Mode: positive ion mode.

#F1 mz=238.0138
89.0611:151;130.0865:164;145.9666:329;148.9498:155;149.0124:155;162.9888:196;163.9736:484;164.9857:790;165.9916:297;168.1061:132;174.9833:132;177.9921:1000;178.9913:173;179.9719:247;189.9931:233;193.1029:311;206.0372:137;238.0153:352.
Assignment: Mass differences fit C2H4O2 to 177.9921. Elutes at 42 s.

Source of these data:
Species: Homo sapiens
Acquired on: maXis impact HD
Material: stool (fecal swab)
Method: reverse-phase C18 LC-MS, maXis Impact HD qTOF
Extract: 90% ethanol-water
Title: American Gut Phase 1 - Metabolomics
